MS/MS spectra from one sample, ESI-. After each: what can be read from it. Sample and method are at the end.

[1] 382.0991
382.1012(4) "C14H16N5O8- (precursor)"
366.8157(3)
283.0725(6)
274.9197(3)
271.0140(4)
267.0885(3)
218.9977(7)
218.0144(6)
214.0367(3)
208.0998(9) "C11H14NO3-"
208.0950(3)
206.0676(19)
197.0643(5)
195.0505(19) "C6H11O7-"
189.0367(3)
188.0599(4)
165.0399(12) "C5H9O6-"
161.9853(4)
135.0509(7)
134.0473(100)
133.0395(6)
123.0079(6)
116.0055(5)
115.0055(5)
107.9803(5)
107.0357(9)
102.0574(4)
82.0308(5) "C4H4NO-"
Result: C14H16N5O8-; most likely C14H17N5O8 as [M-H]-. No structure assigned. Observed at 1.8 min. CE 15.
Possible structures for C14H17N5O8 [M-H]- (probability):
  S-N6-succinyladenosine, O=C(O)CC(Nc1ncnc2c1ncn2C1OC(CO)C(O)C1O)C(=O)O 18%
  not listed 82%

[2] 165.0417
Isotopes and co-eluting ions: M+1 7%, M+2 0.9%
165.0414(100) "C6H5N4O2- (precursor)"
150.0175(2)
148.0708(1)
125.0268(1)
122.0372(2)
109.0257(1)
109.0225(4)
108.0201(49) "C4H2N3O- loss of C2H3NO"
107.0561(1)
106.0290(2)
86.0695(1)
80.0262(3) "C3H2N3- loss of C3H3NO2"
65.9985(4) "C3NO- loss of C3H5N3O"
Result: Tentatively 1-Methylxanthine, Cn1c(=O)[nH]c2nc[nH]c2c1=O (C6H6N4O2, [M-H]-). Likely class: Imidazopyrimidines. Observed at 1.8 min. CE 15.
Possible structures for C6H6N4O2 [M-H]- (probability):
  1-Methylxanthine, Cn1c(=O)[nH]c2nc[nH]c2c1=O 55%
  3-imino-5-methylpyrrolo[3,4-c]pyrazole-4,6-diol, Cn1c(O)c2c(c1O)C(=N)N=N2 27%
  not listed 18%

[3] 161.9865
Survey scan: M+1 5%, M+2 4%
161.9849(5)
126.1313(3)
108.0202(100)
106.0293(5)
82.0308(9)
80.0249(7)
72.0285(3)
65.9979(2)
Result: Ion formula probably C4H4NO4S-. This scan alone may not settle the call. Much of the strong signal is not assigned to this ion. Observed at 1.8 min. CE 15.

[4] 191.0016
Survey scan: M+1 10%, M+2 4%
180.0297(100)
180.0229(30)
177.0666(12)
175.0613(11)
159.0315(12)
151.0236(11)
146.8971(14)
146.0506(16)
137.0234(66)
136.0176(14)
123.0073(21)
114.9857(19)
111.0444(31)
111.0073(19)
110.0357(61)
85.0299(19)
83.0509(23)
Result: Losses from the precursor: SO3 to 111.0444. Observed at 1.8 min. CE 15.

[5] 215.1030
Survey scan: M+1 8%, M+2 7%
158.0497(13)
139.0428(5)
136.0824(5)
134.0611(17) "C8H8NO- loss of CH7NO3"
124.0159(100)
123.0075(24)
119.0536(9)
113.0342(4)
109.0290(6) "C6H5O2-"
96.0168(5)
79.9563(5)
73.0408(5) "C2H5N2O-"
Result: Ion formula probably C9H15N2O4-. This scan alone may not settle the call. Observed at 1.8 min. CE 15.
Possible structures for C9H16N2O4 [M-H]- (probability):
  2,5-Bis(acetylamino)pentanoic acid, CC(=O)NCCCC(NC(C)=O)C(=O)O 28%
  not listed 72%

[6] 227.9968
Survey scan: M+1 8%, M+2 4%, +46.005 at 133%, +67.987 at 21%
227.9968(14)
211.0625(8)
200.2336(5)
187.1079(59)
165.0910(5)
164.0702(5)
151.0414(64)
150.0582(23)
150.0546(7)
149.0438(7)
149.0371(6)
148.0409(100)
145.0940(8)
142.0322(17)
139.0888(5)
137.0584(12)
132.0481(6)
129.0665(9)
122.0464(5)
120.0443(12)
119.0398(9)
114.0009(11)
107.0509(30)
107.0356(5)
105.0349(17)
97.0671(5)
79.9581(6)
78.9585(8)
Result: Ion formula probably C8H6NO5S-. Much of the strong signal is not assigned to this ion. Observed at 1.9 min. CE 15.

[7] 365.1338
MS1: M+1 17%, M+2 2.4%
348.1091(14) "C17H18NO7- loss of NH3"
324.0954(13)
321.0708(16) "C14H13N2O7- loss of C3H8"
321.0562(23)
306.0384(14)
306.0329(13)
285.0648(28)
223.0583(23) "C6H11N2O7-"
204.0306(14) "C10H6NO4-"
199.0074(12)
195.0538(28)
190.0510(12) "C10H8NO3-"
178.0782(20)
178.0728(30) "C6H12NO5-"
176.0334(20)
162.0213(25)
161.0378(16)
160.0394(100) "C9H6NO2-"
158.0913(14)
150.0562(17) "C8H8NO2-"
150.0165(16)
146.0612(20) "C9H8NO-"
142.0676(13) "C10H8N-"
123.0387(12)
119.0509(19) "C8H7O-"
109.0325(16)
109.0285(21) "C6H5O2-"
96.9617(13)
Result: Tentatively Tryptophan 2-C-mannoside, NC(Cc1c(C2OC(CO)C(O)C(O)C2O)[nH]c2ccccc12)C(=O)O or a related isomer (C17H22N2O7, [M-H]-). This scan alone may not settle the call. Observed at 1.9 min. CE 15.
Possible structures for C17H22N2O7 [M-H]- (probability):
  Tryptophan 2-C-mannoside, NC(Cc1c(C2OC(CO)C(O)C(O)C2O)[nH]c2ccccc12)C(=O)O 35%
  O=C(O)C1Cc2c([nH]c3ccccc23)C(C(O)C(O)C(O)C(O)CO)N1 12%
  not listed 53%

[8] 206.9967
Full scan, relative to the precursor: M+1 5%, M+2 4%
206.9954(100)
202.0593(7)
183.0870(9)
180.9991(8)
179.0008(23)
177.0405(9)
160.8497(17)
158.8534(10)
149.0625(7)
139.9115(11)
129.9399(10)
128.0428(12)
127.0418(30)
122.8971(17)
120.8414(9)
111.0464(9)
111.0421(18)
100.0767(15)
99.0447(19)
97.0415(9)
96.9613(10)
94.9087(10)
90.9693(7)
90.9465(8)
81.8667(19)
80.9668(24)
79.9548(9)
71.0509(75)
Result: Ion formula probably C6H7O6S-. Observed at 1.9 min. CE 15.

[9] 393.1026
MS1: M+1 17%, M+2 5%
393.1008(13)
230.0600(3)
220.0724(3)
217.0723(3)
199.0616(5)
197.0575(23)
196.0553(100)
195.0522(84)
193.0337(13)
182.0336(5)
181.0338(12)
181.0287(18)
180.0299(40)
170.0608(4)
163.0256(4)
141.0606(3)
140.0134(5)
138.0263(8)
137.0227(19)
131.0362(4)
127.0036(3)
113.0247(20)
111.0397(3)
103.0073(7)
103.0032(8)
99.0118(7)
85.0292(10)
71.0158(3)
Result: Unknown. Observed at 2.0 min. CE 15.

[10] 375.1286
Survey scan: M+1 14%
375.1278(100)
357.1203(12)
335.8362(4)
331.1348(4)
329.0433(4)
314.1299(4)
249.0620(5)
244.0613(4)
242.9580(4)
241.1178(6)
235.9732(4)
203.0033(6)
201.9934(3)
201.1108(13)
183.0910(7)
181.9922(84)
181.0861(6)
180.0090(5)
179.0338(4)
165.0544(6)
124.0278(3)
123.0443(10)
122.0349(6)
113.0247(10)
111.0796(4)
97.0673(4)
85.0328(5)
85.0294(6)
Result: Ion formula C16H23O10-; adduct and structure open. This scan alone may not settle the call. Observed at 2.1 min. CE 15.

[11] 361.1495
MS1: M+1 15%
361.1507(100) "C16H25O9- (precursor)"
317.1067(3)
295.1375(6) "C12H23O8- loss of C4H2O"
291.1371(3)
241.0024(3)
220.0657(2)
207.1050(3)
181.0497(8) "C9H9O4-"
180.0955(3)
179.0690(3)
179.0310(6)
166.0648(3)
157.0485(3)
147.0343(3)
129.0210(2)
124.0084(3)
123.0455(12) "C7H7O2-"
122.0611(5)
122.0317(7)
121.0301(54) "C7H5O2-"
119.0508(11) "C8H7O-"
113.0241(16) "C5H5O3-"
111.0452(3) "C6H7O2-"
99.0076(5) "C4H3O3-"
87.0094(4) "C3H3O3-"
85.0290(5) "C4H5O2-"
75.0075(3) "C2H3O3-"
71.0152(4) "C3H3O2-"
Result: Ion formula probably C16H25O9-. This scan alone may not settle the call. Observed at 2.1 min. CE 15.

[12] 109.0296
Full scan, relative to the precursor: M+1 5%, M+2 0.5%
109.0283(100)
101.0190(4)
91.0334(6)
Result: Ion formula C6H5O2-; adduct and structure open. Possibly formed in the source. Observed at 2.1 min. CE 15.

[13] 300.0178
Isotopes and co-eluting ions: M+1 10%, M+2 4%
300.0188(14) "C11H10NO7S- (precursor)"
286.0840(7)
276.0885(5)
260.0951(15)
231.0406(14)
223.0618(26)
220.0595(17)
208.0377(33)
193.0131(14) "C9H5O5-"
176.0721(98) "C10H10NO2-"
164.0478(29)
163.0413(9) "C9H7O3-"
161.0592(5)
160.0406(10) "C9H6NO2-"
149.0243(11) "C8H5O3-"
148.0768(47) "C9H10NO-"
147.0441(8) "C9H7O2-"
137.0969(6)
135.0462(6) "C8H7O2-"
133.0679(7)
124.0074(100)
123.0447(5) "C7H7O2-"
121.0286(10) "C7H5O2-"
120.0538(9)
119.0502(74) "C8H7O-"
106.9801(8) "C2H3O3S-"
102.0562(7)
79.9582(13)
Result: C11H10NO7S-; most likely C11H11NO7S as [M-H]-. No structure assigned. Observed at 2.2 min. CE 15.
Possible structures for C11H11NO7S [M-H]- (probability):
  2-[[(E)-3-(3-sulfooxyphenyl)prop-2-enoyl]amino]acetic acid, O=C(O)CNC(=O)C=Cc1cccc(OS(=O)(=O)O)c1 20%
  C=C(C(=O)NCC(=O)O)c1ccc(OS(=O)(=O)O)cc1 (in silico) 3%
  not listed 77%

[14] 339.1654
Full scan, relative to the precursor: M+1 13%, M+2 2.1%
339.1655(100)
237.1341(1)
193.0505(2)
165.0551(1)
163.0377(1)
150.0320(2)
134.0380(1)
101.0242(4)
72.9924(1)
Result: Tentative formulas, best first: C15H23N4O5-, score 0.11. Observed at 2.2 min. CE 15.

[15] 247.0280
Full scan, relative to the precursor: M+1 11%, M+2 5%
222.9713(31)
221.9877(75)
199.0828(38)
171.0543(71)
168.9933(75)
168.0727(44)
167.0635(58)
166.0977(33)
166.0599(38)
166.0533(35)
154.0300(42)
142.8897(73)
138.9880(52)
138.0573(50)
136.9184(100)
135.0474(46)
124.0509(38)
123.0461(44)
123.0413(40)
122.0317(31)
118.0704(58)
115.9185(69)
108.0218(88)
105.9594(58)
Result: Ion formula probably C9H11O6S-. This scan alone may not settle the call. Much of the strong signal is not assigned to this ion. Observed at 2.3 min. CE 15.

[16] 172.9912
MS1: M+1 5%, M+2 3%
172.9910(14) "C6H5O4S- (precursor)"
115.0392(8)
113.0611(5)
108.8529(2)
94.0376(9)
93.0345(100) "C6H5O- loss of SO3"
79.9564(3)
Result: C6H5O4S-; most likely C6H6O4S as [M-H]-. No structure assigned. Likely class: Organic sulfuric acids and derivatives. This scan alone may not settle the call. Observed at 2.3 min. CE 15.
Possible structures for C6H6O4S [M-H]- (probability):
  O-phenolsulfonic acid, O=S(=O)(O)c1ccccc1O 30%
  Phenylsulfate, O=S(=O)(O)Oc1ccccc1 13%
  (3-hydroxyphenyl) hydrogen sulfite, O=S(O)Oc1cccc(O)c1 5%
  not listed 52%

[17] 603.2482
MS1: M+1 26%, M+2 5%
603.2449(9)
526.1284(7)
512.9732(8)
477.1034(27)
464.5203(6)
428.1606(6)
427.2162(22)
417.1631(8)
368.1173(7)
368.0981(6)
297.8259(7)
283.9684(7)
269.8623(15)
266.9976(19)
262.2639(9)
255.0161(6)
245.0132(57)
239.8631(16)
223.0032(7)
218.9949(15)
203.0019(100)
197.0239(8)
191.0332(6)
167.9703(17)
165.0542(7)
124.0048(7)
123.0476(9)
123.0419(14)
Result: Losses from the precursor: C6H8O6 to 427.2162. Observed at 2.3 min. CE 15.

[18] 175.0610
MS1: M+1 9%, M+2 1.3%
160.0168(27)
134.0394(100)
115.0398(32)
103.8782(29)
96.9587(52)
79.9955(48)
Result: Ion formula C7H11O5-; adduct and structure open. This scan alone may not settle the call. Much of the strong signal is not assigned to this ion. Observed at 2.3 min. CE 15.

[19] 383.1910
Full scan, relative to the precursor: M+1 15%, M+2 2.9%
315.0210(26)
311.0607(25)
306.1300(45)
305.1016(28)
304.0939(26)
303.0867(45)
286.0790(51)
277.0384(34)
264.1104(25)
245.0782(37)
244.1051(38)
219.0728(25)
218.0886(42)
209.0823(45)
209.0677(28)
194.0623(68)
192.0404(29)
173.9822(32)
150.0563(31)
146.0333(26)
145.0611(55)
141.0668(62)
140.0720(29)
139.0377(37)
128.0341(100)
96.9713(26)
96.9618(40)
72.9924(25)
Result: Unknown. Observed at 2.4 min. CE 15.

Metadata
Instrument: Waters SYNAPT G2-S
